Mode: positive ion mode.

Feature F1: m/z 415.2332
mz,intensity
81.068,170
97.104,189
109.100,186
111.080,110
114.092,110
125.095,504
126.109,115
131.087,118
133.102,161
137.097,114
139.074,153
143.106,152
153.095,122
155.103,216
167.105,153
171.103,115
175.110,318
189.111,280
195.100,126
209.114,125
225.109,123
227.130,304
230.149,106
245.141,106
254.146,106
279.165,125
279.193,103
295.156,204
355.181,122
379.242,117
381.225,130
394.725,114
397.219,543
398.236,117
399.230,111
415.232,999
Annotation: Composition C21H35O8+; not identified further. Another ion of the same compound would help confirm this. It comes off at 4.5 min.

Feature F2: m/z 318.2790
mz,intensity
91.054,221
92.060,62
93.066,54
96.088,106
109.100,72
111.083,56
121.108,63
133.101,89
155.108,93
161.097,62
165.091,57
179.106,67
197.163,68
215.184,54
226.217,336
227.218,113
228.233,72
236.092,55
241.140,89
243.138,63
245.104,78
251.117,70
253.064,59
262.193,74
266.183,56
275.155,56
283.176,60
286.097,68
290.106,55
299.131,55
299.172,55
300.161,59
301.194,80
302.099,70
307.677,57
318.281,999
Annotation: Best ion formula, uncertain: C21H36NO+. It comes off at 4.6 min.

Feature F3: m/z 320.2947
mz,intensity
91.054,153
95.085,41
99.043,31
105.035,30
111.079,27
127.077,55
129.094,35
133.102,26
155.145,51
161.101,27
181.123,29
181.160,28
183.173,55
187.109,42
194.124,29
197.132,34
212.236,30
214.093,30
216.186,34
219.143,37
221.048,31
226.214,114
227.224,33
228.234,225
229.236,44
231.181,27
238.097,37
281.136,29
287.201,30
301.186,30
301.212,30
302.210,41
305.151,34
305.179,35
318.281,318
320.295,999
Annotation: Best ion formula, uncertain: C21H38NO+. It comes off at 4.6 min.

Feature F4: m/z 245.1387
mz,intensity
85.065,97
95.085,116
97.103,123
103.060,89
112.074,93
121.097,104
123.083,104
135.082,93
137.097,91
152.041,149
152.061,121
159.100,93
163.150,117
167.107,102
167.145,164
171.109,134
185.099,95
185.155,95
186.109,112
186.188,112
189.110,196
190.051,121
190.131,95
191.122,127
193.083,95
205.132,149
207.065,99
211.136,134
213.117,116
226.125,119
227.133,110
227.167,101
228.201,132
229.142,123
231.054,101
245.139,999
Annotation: Best ion formula, uncertain: C12H21O5+. Some main peaks are unassigned, so the spectrum may be mixed. It comes off at 4.6 min.

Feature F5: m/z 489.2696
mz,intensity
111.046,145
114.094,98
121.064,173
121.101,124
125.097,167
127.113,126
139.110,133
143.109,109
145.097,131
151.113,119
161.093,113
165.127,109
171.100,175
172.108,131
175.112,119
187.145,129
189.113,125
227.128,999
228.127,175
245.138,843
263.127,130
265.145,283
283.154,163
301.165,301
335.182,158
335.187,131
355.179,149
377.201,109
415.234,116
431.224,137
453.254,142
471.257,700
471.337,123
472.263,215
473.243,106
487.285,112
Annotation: Best ion formula, uncertain: C24H41O10+. This scan alone may not settle the call. Confidence 0.77. It comes off at 4.6 min.

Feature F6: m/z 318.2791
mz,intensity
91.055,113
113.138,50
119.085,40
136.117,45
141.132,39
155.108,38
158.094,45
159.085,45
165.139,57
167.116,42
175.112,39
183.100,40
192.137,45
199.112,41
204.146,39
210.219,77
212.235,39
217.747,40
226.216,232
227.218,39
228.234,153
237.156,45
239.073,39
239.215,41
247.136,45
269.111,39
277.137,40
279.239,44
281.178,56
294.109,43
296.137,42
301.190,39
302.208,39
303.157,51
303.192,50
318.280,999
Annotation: Main product ions: 226.216 C14H28NO+, 91.055 C7H7+. Best ion formula, uncertain: C21H36NO+. It comes off at 4.5 min.

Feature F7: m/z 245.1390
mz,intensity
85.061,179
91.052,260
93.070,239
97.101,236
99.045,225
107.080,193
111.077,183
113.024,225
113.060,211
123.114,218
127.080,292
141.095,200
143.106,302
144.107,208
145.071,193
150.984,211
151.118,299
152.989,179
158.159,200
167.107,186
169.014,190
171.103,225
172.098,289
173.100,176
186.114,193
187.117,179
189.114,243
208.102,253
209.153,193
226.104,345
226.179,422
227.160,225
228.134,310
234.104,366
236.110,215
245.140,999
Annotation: Best ion formula, uncertain: C12H21O5+. This scan alone may not settle the call. Some main peaks are unassigned, so the spectrum may be mixed. It comes off at 4.6 min.

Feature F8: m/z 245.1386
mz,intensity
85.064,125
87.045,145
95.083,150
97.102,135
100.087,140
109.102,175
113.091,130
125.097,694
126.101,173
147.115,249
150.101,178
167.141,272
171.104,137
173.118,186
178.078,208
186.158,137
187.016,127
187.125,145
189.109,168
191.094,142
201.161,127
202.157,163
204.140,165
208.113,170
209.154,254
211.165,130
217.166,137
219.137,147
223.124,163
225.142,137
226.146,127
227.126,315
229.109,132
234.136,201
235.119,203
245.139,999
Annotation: Assigned ions: 173.118 C9H17O3+, 125.097 C8H13O+, 87.045 C4H7O2+. Best ion formula, uncertain: C12H21O5+. Some main peaks are unassigned, so the spectrum may be mixed. It comes off at 4.6 min.

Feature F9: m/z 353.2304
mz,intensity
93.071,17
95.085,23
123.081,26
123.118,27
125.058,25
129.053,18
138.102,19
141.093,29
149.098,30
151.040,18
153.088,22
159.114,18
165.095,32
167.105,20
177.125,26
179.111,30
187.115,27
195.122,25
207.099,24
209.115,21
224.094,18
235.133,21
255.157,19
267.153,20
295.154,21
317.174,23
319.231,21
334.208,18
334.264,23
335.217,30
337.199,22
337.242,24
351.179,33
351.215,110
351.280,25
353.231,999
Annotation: Best ion formula, uncertain: C18H34NaO5+. Another ion of the same compound would help confirm this. It comes off at 4.4 min.

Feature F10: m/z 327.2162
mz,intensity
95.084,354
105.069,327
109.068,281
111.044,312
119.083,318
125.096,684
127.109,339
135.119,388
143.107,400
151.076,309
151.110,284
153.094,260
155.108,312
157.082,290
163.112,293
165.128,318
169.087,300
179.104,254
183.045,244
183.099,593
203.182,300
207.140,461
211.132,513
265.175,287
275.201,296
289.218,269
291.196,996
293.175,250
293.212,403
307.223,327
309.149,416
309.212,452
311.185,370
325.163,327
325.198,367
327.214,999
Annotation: Low-mass fragments fit 165.128 C11H17O+, 163.112 C11H15O+, 151.076 C9H11O2+. It comes off at 4.6 min.

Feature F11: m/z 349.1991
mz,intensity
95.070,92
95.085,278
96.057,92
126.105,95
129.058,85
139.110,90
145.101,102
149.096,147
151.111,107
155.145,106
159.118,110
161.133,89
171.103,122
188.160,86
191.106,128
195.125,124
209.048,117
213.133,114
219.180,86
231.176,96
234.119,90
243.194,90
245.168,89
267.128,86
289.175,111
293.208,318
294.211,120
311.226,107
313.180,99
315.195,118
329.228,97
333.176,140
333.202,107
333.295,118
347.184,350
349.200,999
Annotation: Best ion formula, uncertain: C18H30NaO5+. Another ion of the same compound would help confirm this. It comes off at 4.5 min.

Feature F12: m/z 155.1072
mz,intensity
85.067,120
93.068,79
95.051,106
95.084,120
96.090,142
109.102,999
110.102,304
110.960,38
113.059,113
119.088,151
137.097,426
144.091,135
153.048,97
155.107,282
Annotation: Composition C9H15O2+; not identified further. This scan alone may not settle the call. It comes off at 4.6 min.

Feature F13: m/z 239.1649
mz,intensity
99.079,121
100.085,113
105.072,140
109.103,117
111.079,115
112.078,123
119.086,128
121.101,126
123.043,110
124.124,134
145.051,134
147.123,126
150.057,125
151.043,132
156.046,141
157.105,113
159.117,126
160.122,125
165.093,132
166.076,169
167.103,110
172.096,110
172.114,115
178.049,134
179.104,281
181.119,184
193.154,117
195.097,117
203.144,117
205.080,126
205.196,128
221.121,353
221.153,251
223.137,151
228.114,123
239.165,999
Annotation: Main product ions: 221.153 C14H21O2+, 119.086 C9H11+. Best ion formula, uncertain: C14H23O3+. Some main peaks are unassigned, so the spectrum may be mixed. It comes off at 4.5 min.

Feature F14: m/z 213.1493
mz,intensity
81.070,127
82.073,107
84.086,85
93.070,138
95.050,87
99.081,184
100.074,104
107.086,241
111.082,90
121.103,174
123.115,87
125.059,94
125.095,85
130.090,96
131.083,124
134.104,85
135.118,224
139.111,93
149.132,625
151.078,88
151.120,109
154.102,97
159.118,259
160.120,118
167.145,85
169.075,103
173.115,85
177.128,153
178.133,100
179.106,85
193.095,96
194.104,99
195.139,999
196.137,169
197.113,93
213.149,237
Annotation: Composition C12H21O3+; not identified further. This scan alone may not settle the call. Confidence 0.96. It comes off at 4.5 min.

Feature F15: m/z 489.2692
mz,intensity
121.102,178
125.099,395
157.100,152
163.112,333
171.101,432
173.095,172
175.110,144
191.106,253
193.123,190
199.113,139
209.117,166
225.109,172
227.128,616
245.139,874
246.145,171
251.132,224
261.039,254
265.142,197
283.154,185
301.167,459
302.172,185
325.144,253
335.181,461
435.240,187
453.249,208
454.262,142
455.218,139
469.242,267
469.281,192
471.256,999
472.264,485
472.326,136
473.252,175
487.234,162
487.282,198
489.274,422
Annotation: Best ion formula, uncertain: C24H41O10+. This scan alone may not settle the call. Confidence 0.75. It comes off at 4.5 min.

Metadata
Listed for the study as a whole: Homo sapiens, environmental samples
Instrument: maXis
Preparation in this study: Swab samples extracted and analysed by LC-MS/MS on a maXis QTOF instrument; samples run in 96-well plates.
Material: house wall surface
Data set: Amazon skin and environmental samples
MassIVE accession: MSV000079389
